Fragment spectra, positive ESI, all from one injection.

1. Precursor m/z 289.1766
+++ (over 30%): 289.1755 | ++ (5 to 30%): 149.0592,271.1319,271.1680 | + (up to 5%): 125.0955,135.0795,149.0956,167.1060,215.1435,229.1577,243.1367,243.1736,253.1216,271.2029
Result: No annotation. Retention time: 9.8 min.

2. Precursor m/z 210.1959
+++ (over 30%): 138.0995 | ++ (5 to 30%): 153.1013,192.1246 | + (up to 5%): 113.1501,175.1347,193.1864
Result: Ion formula C12H24N3+; adduct and structure open. This scan alone may not settle the call. Some main peaks are unassigned, so the spectrum may be mixed. Retention time: 10.0 min.

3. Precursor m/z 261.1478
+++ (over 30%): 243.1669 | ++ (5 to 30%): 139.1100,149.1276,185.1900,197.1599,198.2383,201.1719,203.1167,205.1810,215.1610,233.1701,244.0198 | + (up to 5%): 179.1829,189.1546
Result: Ion formula C16H21O3+; adduct and structure open. This scan alone may not settle the call. Some main peaks are unassigned, so the spectrum may be mixed. Retention time: 10.1 min.

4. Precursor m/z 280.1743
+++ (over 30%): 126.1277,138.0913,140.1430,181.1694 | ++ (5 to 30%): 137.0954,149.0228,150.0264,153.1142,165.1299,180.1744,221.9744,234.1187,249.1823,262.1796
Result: Fragments with one fitting formula: 140.1430 C9H18N+, 138.0913 C8H12NO+, 126.1277 C8H16N+. Retention time: 10.2 min.

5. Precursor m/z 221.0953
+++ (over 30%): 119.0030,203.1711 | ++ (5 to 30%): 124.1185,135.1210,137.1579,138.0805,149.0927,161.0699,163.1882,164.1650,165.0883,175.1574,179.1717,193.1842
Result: Ion formula C16H13O+; adduct and structure open. This scan alone may not settle the call. Some main peaks are unassigned, so the spectrum may be mixed. Retention time: 10.5 min.

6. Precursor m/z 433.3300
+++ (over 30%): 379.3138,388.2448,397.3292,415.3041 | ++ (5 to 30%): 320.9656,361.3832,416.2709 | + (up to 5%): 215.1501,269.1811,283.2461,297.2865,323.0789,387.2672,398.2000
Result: Best ion formula, uncertain: C27H45O4+. Some main peaks are unassigned, so the spectrum may be mixed. Retention time: 10.5 min.

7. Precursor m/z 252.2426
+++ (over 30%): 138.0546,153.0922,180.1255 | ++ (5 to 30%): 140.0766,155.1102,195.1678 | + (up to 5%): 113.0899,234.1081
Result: Ion formula C15H30N3+; adduct and structure open. This scan alone may not settle the call. Some main peaks are unassigned, so the spectrum may be mixed. Retention time: 10.5 min.

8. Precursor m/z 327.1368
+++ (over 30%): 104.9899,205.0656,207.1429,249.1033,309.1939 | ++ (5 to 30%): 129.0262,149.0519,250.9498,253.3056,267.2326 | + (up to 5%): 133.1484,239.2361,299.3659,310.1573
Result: Ion formula C23H19O2+; adduct and structure open. This scan alone may not settle the call. Some main peaks are unassigned, so the spectrum may be mixed. Retention time: 10.7 min.

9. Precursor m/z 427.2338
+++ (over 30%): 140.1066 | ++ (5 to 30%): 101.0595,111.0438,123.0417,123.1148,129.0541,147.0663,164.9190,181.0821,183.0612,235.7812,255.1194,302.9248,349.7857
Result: Fragments with one fitting formula: 147.0663 C7H7N4+, 140.1066 C8H14NO+, 111.0438 C6H7O2+, 101.0595 C5H9O2+. Retention time: 11.3 min.

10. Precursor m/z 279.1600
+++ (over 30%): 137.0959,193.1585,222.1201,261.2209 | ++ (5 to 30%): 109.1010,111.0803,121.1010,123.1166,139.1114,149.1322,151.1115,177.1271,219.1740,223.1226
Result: Fragments with one fitting formula: 151.1115 C10H15O+, 149.1322 C11H17+, 139.1114 C9H15O+, 137.0959 C9H13O+, 123.1166 C9H15+, 121.1010 C9H13+, 111.0803 C7H11O+, 109.1010 C8H13+. Retention time: 11.4 min.

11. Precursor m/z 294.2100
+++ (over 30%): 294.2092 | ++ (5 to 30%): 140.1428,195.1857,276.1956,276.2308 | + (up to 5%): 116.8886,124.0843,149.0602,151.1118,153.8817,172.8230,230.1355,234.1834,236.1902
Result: No confident match or formula. Retention time: 11.5 min.

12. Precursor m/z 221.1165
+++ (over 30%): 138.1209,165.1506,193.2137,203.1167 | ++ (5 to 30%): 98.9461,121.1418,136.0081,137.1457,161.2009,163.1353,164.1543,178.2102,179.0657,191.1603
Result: Ion formula C13H17O3+; adduct and structure open. This scan alone may not settle the call. Some main peaks are unassigned, so the spectrum may be mixed. Retention time: 11.6 min.

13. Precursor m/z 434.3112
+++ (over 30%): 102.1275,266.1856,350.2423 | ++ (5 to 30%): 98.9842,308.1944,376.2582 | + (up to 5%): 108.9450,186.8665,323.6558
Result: Fragments with one fitting formula: 102.1275 C6H16N+. Retention time: 11.6 min.

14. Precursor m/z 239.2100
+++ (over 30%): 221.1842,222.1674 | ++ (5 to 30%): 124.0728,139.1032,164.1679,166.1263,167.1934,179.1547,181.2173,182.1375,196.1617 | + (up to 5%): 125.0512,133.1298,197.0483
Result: Ion formula C14H27N2O+; adduct and structure open. This scan alone may not settle the call. Some main peaks are unassigned, so the spectrum may be mixed. Retention time: 11.9 min.

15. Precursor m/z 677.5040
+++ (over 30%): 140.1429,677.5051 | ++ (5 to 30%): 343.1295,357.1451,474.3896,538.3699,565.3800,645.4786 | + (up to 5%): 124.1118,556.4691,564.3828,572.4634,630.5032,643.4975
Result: Losses from the precursor: CH4O to 645.4786. Fragments with one fitting formula: 140.1429 C9H18N+. Retention time: 12.0 min.

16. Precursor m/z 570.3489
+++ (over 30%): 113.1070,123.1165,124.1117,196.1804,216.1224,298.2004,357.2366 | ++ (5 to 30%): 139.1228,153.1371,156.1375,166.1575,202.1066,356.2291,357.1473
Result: Fragments with one fitting formula: 139.1228 C8H15N2+, 124.1117 C8H14N+, 123.1165 C9H15+, 113.1070 C6H13N2+. Retention time: 12.2 min.

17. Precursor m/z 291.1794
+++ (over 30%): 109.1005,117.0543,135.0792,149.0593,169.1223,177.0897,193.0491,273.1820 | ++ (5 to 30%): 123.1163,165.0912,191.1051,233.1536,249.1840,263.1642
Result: Best ion formula, uncertain: C14H27O6+. This ion alone may not settle the call. Retention time: 12.2 min.

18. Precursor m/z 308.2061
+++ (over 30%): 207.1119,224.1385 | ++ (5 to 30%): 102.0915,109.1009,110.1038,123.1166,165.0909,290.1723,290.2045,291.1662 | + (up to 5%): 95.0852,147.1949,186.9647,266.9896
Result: Fragments with one fitting formula: 102.0915 C5H12NO+. Retention time: 12.3 min.

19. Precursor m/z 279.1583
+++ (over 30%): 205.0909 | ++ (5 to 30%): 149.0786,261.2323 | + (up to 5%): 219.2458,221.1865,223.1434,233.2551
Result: Ion formula C16H23O4+; adduct and structure open. This scan alone may not settle the call. Some main peaks are unassigned, so the spectrum may be mixed. Retention time: 12.4 min.

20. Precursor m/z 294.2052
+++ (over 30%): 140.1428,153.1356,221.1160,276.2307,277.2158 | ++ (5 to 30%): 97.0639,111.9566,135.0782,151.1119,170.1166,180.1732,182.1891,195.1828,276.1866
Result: Fragments with one fitting formula: 151.1119 C10H15O+, 140.1428 C9H18N+. Retention time: 12.4 min.

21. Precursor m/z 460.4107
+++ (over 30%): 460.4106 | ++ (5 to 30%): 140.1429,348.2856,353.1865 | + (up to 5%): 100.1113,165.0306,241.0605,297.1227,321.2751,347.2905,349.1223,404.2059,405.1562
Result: Fragments with one fitting formula: 140.1429 C9H18N+, 100.1113 C6H14N+. Retention time: 12.6 min.

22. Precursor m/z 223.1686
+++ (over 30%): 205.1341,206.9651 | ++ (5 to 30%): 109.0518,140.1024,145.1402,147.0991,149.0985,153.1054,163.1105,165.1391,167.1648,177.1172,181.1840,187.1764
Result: Ion formula C14H23O2+; adduct and structure open. This scan alone may not settle the call. Some main peaks are unassigned, so the spectrum may be mixed. Retention time: 12.6 min.

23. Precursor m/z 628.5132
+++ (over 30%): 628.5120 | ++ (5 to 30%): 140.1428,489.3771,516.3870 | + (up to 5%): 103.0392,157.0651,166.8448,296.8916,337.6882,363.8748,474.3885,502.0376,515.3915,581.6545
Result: Tentative formulas, best first: C36H70NO7+ (score 0.65, explains 76%). If C36H70NO7+: fragment formulas: 516.3870 C28H54NO7+, 515.3915 C29H55O7+, 489.3771 C27H53O7+, 140.1428 C9H18N+, 103.0392 C4H7O3+. Retention time: 12.6 min.

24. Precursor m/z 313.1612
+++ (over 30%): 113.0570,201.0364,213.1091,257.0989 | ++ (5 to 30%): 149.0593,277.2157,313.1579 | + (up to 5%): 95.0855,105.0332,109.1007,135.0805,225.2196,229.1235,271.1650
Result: Ion C14H26NaO6+, likely [M+Na]+ of C14H26O6; structure open. Estimated probability 0.74. Retention time: 12.7 min.
Annotated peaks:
- m/z 313.1579 C14H26NaO6+ precursor
- m/z 257.0989 C10H18NaO6+ loss of C4H8
- m/z 213.1091 C9H18NaO4+
- m/z 201.0364 C6H10NaO6+
- m/z 149.0593 C9H9O2+
- m/z 113.0570 C4H10NaO2+
Structure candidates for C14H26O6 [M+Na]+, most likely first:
- 14% CC(C)(C)OC(=O)OCCCCOC(=O)OC(C)(C)C (in silico)
- 86% not listed

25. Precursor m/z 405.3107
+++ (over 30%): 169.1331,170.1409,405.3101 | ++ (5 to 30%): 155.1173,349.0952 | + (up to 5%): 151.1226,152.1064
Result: Tentative formulas, best first: C24H41N2O3+ (score 0.32, explains 88%). Retention time: 12.9 min.

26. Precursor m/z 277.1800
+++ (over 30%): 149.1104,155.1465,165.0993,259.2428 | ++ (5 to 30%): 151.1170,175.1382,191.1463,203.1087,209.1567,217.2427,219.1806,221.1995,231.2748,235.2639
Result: Ion formula C17H25O3+; adduct and structure open. This scan alone may not settle the call. Some main peaks are unassigned, so the spectrum may be mixed. Retention time: 12.9 min.

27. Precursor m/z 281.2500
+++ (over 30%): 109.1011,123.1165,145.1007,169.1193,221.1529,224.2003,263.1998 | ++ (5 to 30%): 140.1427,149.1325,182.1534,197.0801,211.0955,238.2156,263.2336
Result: Unknown. Retention time: 12.9 min.

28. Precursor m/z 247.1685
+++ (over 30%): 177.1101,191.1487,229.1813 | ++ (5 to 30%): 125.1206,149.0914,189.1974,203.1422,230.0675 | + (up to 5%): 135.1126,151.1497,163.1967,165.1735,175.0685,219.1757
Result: Ion formula C16H23O2+; adduct and structure open. This scan alone may not settle the call. Some main peaks are unassigned, so the spectrum may be mixed. Retention time: 13.1 min.

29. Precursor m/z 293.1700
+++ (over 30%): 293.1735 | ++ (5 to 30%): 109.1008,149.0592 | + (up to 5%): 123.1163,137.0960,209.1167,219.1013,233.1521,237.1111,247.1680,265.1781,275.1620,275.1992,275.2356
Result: Fragments with one fitting formula: 123.1163 C9H15+, 109.1008 C8H13+. Retention time: 13.1 min.

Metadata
Source: Homo sapiens
Instrument: LTQ Orbitrap Velos
Preparation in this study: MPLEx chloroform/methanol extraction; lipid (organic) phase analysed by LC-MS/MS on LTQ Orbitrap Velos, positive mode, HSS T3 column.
Run details: material: primary human airway epithelial cells; extract: MPLEx chloroform/methanol, organic phase; treatment: mock infection; time: 48 h; method: lipidomics, positive mode, LTQ Orbitrap Velos, HSS T3 column
Data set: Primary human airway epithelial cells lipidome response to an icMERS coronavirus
